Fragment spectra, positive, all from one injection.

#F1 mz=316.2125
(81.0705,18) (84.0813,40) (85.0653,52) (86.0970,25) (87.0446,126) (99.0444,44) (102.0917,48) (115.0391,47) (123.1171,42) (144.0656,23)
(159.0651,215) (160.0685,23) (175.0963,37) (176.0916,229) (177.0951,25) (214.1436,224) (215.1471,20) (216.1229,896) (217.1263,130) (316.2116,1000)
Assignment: Tentative composition C16H30NO5+. tR 86 s.
Candidates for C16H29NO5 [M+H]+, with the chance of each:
  COC(=O)CCC(=O)OCCN1C(C)(C)CC(O)CC1(C)C (18%)
  C=C(CC(=O)OC)OOCCN1C(C)(C)CC(O)CC1(C)C (7%)
  CC1(C)CC(O)CC(C)(C)N1CCOC(=O)CCCC(=O)O (in silico) (4%)
  other (71%)
Peaks:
  84.0813: C5H10N+
  85.0653: C5H9O+
  87.0446: C4H7O2+
  99.0444: C5H7O2+
  102.0917: C5H12NO+
  115.0391: C5H7O3+
  123.1171: C9H15+
  159.0651: C7H11O4+
  175.0963: C8H15O4+
  176.0916: C7H14NO4+
  214.1436: C11H20NO3+
  216.1229: C10H18NO4+
  316.2116: C16H30NO5+ precursor

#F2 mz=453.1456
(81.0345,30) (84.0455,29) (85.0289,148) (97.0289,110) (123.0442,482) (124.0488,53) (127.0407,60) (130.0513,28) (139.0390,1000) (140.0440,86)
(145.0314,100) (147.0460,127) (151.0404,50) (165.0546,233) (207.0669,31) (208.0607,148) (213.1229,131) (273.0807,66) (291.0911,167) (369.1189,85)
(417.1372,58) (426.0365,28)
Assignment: Fragments with one fitting formula: 97.0289 C5H5O2+, 85.0289 C4H5O2+. tR 82 s.

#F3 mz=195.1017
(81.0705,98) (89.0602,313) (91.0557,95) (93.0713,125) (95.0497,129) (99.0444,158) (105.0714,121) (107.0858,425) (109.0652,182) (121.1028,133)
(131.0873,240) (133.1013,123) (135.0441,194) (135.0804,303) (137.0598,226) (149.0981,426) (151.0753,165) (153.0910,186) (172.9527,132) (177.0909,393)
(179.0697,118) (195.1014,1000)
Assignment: C11H15O3+; most likely C11H14O3 as [M+H]+. No structure assigned. tR 84 s.
Peaks:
  81.0705: C6H9+
  95.0497: C6H7O+
  99.0444: C5H7O2+
  107.0858: C8H11+
  109.0652: C7H9O+
  135.0441: C8H7O2+
  135.0804: C9H11O+
  137.0598: C8H9O2+
  151.0753: C9H11O2+
  153.0910: C9H13O2+
  177.0909: C11H13O2+
  179.0697: C10H11O3+
  195.1014: C11H15O3+ precursor

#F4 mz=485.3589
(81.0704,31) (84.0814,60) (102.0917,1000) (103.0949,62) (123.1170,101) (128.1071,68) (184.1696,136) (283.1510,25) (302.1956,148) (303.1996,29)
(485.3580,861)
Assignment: [M+H]+ of C26H48N2O6, probably CC1(C)CC(OC(=O)CCC(=O)OC2CC(C)(C)N(CCO)C(C)(C)C2)CC(C)(C)N1CCO. Likely class: Piperidines. tR 81 s.
Candidates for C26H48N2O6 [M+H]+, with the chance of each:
  CC1(C)CC(OC(=O)CCC(=O)OC2CC(C)(C)N(CCO)C(C)(C)C2)CC(C)(C)N1CCO (72%)
  CCON1C(C)(C)CC(OC(=O)CCC(=O)OC2CC(C)(C)N(OCC)C(C)(C)C2)CC1(C)C (4%)
  other (24%)
Peaks:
  84.0814: C5H10N+ tetrahydropyridinium (piperidine type)
  102.0917: C5H12NO+
  123.1170: C9H15+
  128.1071: C7H14NO+
  184.1696: C11H22NO+ (piece *C1CC(C)(C)N(CCO)C(C)(C)C1)
  302.1956: C15H28NO5+ (piece *OC(=O)CCC(=O)OC1CC(C)(C)N(CCO)C(C)(C)C1)
  485.3580: C26H49N2O6+ precursor

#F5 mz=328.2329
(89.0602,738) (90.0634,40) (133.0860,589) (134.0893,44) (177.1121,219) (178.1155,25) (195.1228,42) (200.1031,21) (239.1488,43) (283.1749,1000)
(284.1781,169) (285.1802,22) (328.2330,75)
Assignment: Tentatively CCOCCOCCOCCOCCOCCOCCO (C14H30O7, [M+NH4]+). tR 96 s.
Candidates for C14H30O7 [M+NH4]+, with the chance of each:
  CCOCCOCCOCCOCCOCCOCCO (62%)
  other (38%)
Peaks:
  89.0602: C4H9O2+
  177.1121: C8H17O4+
  195.1228: C8H19O5+
  239.1488: C10H23O6+
  283.1749: C12H27O7+
  328.2330: C14H34NO7+ precursor

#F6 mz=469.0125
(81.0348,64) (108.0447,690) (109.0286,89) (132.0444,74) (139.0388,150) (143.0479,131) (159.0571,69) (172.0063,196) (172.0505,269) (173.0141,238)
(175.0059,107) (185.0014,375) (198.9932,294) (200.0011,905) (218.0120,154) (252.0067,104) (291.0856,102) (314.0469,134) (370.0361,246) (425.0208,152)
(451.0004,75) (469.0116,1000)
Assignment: Tentatively O=C(O)c1[nH]n(-c2ccc(S(=O)(=O)O)cc2)c(=O)c1N=Nc1ccc(S(=O)(=O)O)cc1 (C16H12N4O9S2, [M+H]+). tR 94 s.
Peaks:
  108.0447: C6H6NO+
  109.0286: C6H5O2+
  132.0444: C8H6NO+
  139.0388: C7H7O3+
  143.0479: C8H5N3+•
  172.0063: C6H6NO3S+
  172.0505: C9H6N3O+
  173.0141: C6H7NO3S+•
  175.0059: C6H7O4S+
  185.0014: C6H5N2O3S+
  198.9932: C5H3N4O3S+
  200.0011: C7H6NO4S+
  218.0120: C7H8NO5S+
  291.0856: C13H13N3O5+•
  314.0469: C14H10N4O3S+•
  370.0361: C13H12N3O8S+
  425.0208: C15H13N4O7S2+
  451.0004: C16H11N4O8S2+
  469.0116: C16H13N4O9S2+ precursor

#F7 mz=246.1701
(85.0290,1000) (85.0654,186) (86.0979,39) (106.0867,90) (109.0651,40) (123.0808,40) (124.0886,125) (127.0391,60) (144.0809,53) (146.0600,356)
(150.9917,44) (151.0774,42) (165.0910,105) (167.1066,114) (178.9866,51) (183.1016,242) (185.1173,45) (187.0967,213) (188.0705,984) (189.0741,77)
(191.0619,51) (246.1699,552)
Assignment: Tentative composition C12H24NO4+. tR 90 s.
Peaks:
  85.0290: C4H5O2+
  85.0654: C5H9O+
  106.0867: C4H12NO2+
  109.0651: C7H9O+
  123.0808: C8H11O+
  127.0391: C6H7O3+
  144.0809: C10H10N+
  165.0910: C10H13O2+
  167.1066: C10H15O2+
  183.1016: C10H15O3+
  185.1173: C10H17O3+
  187.0967: C9H15O4+
  246.1699: C12H24NO4+ precursor

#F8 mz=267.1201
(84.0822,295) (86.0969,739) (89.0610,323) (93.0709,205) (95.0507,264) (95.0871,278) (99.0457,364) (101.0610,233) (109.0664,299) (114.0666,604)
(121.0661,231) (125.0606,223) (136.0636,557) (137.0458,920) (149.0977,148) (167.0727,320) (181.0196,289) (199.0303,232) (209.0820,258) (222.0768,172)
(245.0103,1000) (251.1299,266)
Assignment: Fragments with one fitting formula: 125.0606 C7H9O2+, 93.0709 C7H9+. tR 83 s.

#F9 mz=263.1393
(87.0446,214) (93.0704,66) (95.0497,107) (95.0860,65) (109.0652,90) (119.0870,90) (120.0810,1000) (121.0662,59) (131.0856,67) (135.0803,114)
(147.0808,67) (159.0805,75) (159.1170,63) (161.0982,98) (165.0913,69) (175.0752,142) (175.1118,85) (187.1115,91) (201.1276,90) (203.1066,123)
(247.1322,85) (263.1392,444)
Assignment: C14H19N2O3+; most likely C14H18N2O3 as [M+H]+. No structure assigned. Likely class: Carboxylic acids and derivatives. This scan alone may not settle the call. tR 90 s.
Peaks:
  87.0446: C4H7O2+
  93.0704: C7H9+
  95.0497: C6H7O+
  95.0860: C7H11+
  109.0652: C7H9O+
  120.0810: C8H10N+
  131.0856: C10H11+
  135.0803: C9H11O+
  147.0808: C10H11O+
  159.0805: C11H11O+
  159.1170: C12H15+
  165.0913: C10H13O2+
  175.0752: C11H11O2+
  175.1118: C12H15O+
  187.1115: C13H15O+
  203.1066: C13H15O2+
  263.1392: C14H19N2O3+ precursor

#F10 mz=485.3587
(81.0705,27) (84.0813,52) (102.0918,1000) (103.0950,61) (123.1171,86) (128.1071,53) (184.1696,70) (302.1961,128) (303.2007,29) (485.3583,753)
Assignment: [M+H]+ of C26H48N2O6, probably CC1(C)CC(OC(=O)CCC(=O)OC2CC(C)(C)N(CCO)C(C)(C)C2)CC(C)(C)N1CCO. tR 86 s.
Candidates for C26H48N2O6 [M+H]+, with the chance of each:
  CC1(C)CC(OC(=O)CCC(=O)OC2CC(C)(C)N(CCO)C(C)(C)C2)CC(C)(C)N1CCO (72%)
  CCON1C(C)(C)CC(OC(=O)CCC(=O)OC2CC(C)(C)N(OCC)C(C)(C)C2)CC1(C)C (4%)
  other (24%)
Peaks:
  84.0813: C5H10N+ tetrahydropyridinium (piperidine type)
  102.0918: C5H12NO+
  123.1171: C9H15+
  128.1071: C7H14NO+
  184.1696: C11H22NO+ (piece *C1CC(C)(C)N(CCO)C(C)(C)C1)
  302.1961: C15H28NO5+ (piece *OC(=O)CCC(=O)OC1CC(C)(C)N(CCO)C(C)(C)C1)
  485.3583: C26H49N2O6+ precursor

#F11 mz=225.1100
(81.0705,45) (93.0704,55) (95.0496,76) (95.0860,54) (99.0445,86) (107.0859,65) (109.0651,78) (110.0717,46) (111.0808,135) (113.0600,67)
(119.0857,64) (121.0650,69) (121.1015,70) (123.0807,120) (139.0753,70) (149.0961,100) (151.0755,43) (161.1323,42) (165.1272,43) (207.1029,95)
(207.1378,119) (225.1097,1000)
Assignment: Fragments with one fitting formula: 113.0600 C6H9O2+, 111.0808 C7H11O+, 99.0445 C5H7O2+, 95.0860 C7H11+, 81.0705 C6H9+. tR 89 s.

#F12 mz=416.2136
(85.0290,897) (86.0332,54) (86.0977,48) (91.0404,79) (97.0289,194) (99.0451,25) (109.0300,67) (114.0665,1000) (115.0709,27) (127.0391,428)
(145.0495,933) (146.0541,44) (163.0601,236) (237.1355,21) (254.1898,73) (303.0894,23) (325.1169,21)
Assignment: Ion formula C16H34NO11+; adduct and structure open. tR 84 s.
Peaks:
  85.0290: C4H5O2+
  97.0289: C5H5O2+
  127.0391: C6H7O3+
  145.0495: C6H9O4+
  163.0601: C6H11O5+

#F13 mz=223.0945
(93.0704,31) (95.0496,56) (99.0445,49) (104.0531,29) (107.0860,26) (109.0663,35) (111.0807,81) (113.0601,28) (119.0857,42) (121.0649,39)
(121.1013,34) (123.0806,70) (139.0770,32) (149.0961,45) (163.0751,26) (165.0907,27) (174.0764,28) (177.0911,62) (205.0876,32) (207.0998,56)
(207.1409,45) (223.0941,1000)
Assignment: Tentative composition C10H16NaO4+. tR 89 s.
Peaks:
  93.0704: C7H9+
  95.0496: C6H7O+
  99.0445: C5H7O2+
  107.0860: C8H11+
  111.0807: C7H11O+
  113.0601: C6H9O2+
  119.0857: C9H11+
  121.0649: C8H9O+
  121.1013: C9H13+
  123.0806: C8H11O+
  149.0961: C10H13O+
  163.0751: C10H11O2+
  165.0907: C10H13O2+
  223.0941: C10H16NaO4+ precursor

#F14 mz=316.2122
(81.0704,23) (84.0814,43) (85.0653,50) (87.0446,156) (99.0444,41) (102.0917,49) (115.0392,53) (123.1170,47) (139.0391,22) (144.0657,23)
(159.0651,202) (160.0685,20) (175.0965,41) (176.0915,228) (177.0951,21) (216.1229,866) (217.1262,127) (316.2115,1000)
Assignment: Tentatively COC(=O)CCC(=O)OCCN1C(C)(C)CC(O)CC1(C)C (C16H29NO5, [M+H]+). tR 92 s.
Candidates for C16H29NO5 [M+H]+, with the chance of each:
  COC(=O)CCC(=O)OCCN1C(C)(C)CC(O)CC1(C)C (64%)
  C=C(CC(=O)OC)OOCCN1C(C)(C)CC(O)CC1(C)C (6%)
  COC(=O)CCC(=O)OCCN1C(C)(C)CCC(O)C1(C)C (3%)
  other (27%)
Peaks:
  84.0814: C5H10N+
  85.0653: C5H9O+
  87.0446: C4H7O2+
  99.0444: C5H7O2+
  102.0917: C5H12NO+
  115.0392: C5H7O3+
  123.1170: C9H15+
  159.0651: C7H11O4+
  175.0965: C8H15O4+
  176.0915: C7H14NO4+
  216.1229: C10H18NO4+
  316.2115: C16H30NO5+ precursor

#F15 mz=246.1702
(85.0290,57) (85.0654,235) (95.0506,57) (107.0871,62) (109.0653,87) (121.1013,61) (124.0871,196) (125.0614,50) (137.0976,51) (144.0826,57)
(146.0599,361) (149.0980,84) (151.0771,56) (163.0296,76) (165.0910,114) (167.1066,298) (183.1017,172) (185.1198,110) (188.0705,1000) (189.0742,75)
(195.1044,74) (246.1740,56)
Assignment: Tentative composition C12H24NO4+. Much of the strong signal is not assigned to this ion. tR 84 s.

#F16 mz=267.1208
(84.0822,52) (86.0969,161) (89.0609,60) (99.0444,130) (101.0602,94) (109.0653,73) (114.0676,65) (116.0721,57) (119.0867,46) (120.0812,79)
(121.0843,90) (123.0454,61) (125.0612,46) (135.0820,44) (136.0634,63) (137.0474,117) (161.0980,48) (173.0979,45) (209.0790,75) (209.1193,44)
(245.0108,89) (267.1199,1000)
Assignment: Fragments with one fitting formula: 120.0812 C8H10N+, 109.0653 C7H9O+, 101.0602 C5H9O2+, 99.0444 C5H7O2+, 86.0969 C5H12N+. Possible markers: 120.0812 (phenylalanine immonium), 86.0969 (leucine or isoleucine immonium). tR 90 s.

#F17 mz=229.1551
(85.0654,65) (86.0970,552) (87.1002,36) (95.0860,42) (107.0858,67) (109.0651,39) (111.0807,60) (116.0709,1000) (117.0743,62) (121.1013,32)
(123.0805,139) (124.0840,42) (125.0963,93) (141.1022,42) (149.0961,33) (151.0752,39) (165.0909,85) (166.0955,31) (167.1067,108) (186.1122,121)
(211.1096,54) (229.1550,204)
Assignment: [M+H]+ of C11H20N2O3; a weak lead is Leucylproline, CC(C)CC(N)C(=O)N1CCCC1C(=O)O or something close to it. Likely class: Carboxylic acids and derivatives. tR 81 s.
Candidates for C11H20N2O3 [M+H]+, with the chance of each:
  Leucylproline, CC(C)CC(N)C(=O)N1CCCC1C(=O)O (29%)
  H-Ile-Pro-OH, CCC(C)C(N)C(=O)N1CCCC1C(=O)O (8%)
  other (63%)
Peaks:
  85.0654: C5H9O+
  86.0970: C5H12N+
  95.0860: C7H11+
  107.0858: C8H11+
  111.0807: C7H11O+
  116.0709: C5H10NO2+
  123.0805: C8H11O+
  125.0963: C8H13O+
  141.1022: C7H13N2O+
  165.0909: C10H13O2+
  167.1067: C10H15O2+
  186.1122: C9H16NO3+
  229.1550: C11H21N2O3+ precursor

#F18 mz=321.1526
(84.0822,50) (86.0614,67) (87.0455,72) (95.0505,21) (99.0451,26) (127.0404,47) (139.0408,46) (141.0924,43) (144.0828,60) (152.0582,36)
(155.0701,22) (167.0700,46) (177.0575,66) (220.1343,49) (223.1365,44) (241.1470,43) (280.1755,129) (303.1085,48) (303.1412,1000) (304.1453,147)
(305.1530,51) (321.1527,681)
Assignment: Formula candidates: C18H25O3S+, score 0.10. tR 82 s.

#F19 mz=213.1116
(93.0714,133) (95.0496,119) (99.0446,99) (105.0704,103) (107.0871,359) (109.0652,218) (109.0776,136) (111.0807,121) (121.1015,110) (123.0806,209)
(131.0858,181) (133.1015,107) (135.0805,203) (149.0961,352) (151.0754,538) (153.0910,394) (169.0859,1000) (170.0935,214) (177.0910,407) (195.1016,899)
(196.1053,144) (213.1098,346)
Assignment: Ion formula C11H17O4+; adduct and structure open. This scan alone may not settle the call. tR 84 s.
Peaks:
  95.0496: C6H7O+
  99.0446: C5H7O2+
  105.0704: C8H9+
  109.0652: C7H9O+
  111.0807: C7H11O+
  121.1015: C9H13+
  123.0806: C8H11O+
  131.0858: C10H11+
  135.0805: C9H11O+
  149.0961: C10H13O+
  151.0754: C9H11O2+
  153.0910: C9H13O2+
  169.0859: C9H13O3+
  177.0910: C11H13O2+
  195.1016: C11H15O3+

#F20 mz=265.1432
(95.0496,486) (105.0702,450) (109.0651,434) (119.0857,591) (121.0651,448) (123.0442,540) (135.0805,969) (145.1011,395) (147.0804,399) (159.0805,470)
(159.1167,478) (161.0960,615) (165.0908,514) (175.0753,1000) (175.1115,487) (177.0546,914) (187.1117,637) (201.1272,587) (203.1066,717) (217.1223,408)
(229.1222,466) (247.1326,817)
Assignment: Mass differences fit H2O to 247.1326, 2 H2O to 229.1222, CH2O2 + H2O to 201.1272, C6H10O4 to 119.0857. Fragments with one fitting formula: 159.1167 C12H15+, 145.1011 C11H13+, 123.0442 C7H7O2+, 121.0651 C8H9O+, 119.0857 C9H11+, 109.0651 C7H9O+, 105.0702 C8H9+, 95.0496 C6H7O+. tR 98 s.

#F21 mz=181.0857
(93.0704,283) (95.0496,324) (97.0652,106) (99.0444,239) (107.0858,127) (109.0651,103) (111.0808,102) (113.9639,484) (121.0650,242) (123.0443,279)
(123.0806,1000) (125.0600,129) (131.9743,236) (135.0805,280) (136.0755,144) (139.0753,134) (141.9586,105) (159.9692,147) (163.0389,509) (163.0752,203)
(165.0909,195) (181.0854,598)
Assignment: Tentative composition C10H13O3+. tR 80 s.
Peaks:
  93.0704: C7H9+
  95.0496: C6H7O+
  97.0652: C6H9O+
  99.0444: C5H7O2+
  107.0858: C8H11+
  109.0651: C7H9O+
  111.0808: C7H11O+
  121.0650: C8H9O+
  123.0443: C7H7O2+
  123.0806: C8H11O+
  125.0600: C7H9O2+
  135.0805: C9H11O+
  139.0753: C8H11O2+
  163.0752: C10H11O2+
  181.0854: C10H13O3+ precursor

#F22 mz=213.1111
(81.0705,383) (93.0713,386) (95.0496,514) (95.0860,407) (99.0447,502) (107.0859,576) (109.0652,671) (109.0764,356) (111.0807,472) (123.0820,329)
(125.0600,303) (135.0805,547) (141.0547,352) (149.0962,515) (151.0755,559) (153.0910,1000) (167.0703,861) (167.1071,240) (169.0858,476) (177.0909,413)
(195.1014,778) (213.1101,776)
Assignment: Mass differences fit H2O to 195.1014, C2H6O to 167.0703, C2H4O2 to 153.0910, CH2O2 + H2O to 149.0962. Formula candidates: C11H17O4+, score 0.87. Under C11H17O4+: fragment formulas: 195.1014 C11H15O3+, 177.0909 C11H13O2+, 169.0858 C9H13O3+, 167.1071 C10H15O2+, 167.0703 C9H11O3+, 153.0910 C9H13O2+, 151.0755 C9H11O2+, 149.0962 C10H13O+, 141.0547 C7H9O3+, 135.0805 C9H11O+, 125.0600 C7H9O2+, 111.0807 C7H11O+, 109.0652 C7H9O+, 107.0859 C8H11+, 99.0447 C5H7O2+, 95.0860 C7H11+, 95.0496 C6H7O+, 81.0705 C6H9+. tR 90 s.

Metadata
Listed for the study as a whole: Homo sapiens, environmental samples
Instrument: Orbitrap (Q-Exactive)
Preparation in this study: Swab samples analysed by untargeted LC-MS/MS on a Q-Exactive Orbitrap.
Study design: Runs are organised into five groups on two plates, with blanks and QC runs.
Sample: material: swab
